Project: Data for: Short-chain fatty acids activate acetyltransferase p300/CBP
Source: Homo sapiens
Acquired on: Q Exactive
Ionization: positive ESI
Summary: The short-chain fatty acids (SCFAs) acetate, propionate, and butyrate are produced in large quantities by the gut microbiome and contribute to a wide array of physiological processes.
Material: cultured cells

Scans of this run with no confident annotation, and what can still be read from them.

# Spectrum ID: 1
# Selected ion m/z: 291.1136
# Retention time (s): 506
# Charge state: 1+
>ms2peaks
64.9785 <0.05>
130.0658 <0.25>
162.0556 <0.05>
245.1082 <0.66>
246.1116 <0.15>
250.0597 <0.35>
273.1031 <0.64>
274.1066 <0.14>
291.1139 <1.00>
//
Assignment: Ion C18H15N2O2+, likely [M+H]+ of C18H14N2O2; structure open. Estimated probability 0.84.
Annotated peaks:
291.1139 C18H15N2O2+ (precursor)
273.1031 C18H13N2O+ loss of H2O
245.1082 C17H13N2+ loss of CH2O2
162.0556 C9H8NO2+
130.0658 C9H8N+

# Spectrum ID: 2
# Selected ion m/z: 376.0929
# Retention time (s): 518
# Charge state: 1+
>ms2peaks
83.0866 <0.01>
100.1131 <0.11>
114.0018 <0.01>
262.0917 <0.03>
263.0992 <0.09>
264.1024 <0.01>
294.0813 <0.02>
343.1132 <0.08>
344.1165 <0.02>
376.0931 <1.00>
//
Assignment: Low-mass fragments fit 100.1131 C6H14N+. Ranked ion formulas (unconfirmed): C15H23ClN3O2S2+, score 0.14; C21H15FN3OS+, score 0.09.

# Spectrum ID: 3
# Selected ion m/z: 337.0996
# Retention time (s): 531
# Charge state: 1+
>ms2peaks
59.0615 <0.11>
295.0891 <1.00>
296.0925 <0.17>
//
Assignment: Neutral losses: C2H2O to 295.0891. Ranked ion formulas (unconfirmed): C20H18O3P+, score 0.31.

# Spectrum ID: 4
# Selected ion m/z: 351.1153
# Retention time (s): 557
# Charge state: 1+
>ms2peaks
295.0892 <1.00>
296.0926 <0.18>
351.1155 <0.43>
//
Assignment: Ranked ion formulas (unconfirmed): C21H20O3P+, score 0.25.

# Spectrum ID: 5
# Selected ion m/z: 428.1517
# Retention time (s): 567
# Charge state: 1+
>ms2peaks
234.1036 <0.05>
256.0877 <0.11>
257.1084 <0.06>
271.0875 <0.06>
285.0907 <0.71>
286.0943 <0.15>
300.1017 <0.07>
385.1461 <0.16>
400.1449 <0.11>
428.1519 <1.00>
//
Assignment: Neutral losses: HNCO to 385.1461.

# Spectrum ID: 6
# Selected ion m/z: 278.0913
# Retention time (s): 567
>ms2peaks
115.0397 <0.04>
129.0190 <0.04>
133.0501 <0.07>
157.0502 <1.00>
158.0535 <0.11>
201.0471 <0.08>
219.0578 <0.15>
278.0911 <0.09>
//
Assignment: Ranked ion formulas (unconfirmed): C9H17N3O5P+, score 0.27.

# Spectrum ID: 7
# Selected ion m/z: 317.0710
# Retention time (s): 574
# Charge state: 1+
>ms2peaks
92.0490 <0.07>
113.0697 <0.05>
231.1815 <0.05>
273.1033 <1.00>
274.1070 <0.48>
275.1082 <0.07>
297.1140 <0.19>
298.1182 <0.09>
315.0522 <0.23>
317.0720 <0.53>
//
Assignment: The ion is C18H15NaO2P+. Another ion of the same compound would help confirm this. Much of the strong signal is not assigned to this ion.

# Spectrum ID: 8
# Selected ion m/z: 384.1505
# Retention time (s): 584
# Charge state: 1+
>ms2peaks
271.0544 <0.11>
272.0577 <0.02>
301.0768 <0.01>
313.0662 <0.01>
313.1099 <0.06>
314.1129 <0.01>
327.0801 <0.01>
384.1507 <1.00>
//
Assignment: Unassigned.

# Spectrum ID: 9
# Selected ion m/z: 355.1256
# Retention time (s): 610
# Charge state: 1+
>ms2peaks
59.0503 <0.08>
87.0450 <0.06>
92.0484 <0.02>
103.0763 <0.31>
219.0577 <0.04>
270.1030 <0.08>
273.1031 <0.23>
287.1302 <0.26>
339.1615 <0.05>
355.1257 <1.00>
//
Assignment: Low-mass fragments fit 103.0763 C5H11O2+.

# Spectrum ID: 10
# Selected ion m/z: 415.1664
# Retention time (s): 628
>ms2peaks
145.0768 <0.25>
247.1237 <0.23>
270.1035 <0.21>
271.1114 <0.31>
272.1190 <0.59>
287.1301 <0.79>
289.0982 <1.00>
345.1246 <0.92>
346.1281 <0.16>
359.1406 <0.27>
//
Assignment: Low-mass fragments fit 145.0768 C9H9N2+.

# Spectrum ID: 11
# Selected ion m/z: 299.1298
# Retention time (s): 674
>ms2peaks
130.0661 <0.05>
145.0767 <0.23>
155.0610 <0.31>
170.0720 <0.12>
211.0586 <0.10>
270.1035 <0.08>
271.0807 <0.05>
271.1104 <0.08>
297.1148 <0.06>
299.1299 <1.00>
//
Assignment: Low-mass fragments fit 145.0767 C9H9N2+, 130.0661 C9H8N+. Ranked ion formulas (unconfirmed): C11H19N6O2S+, score 0.14.
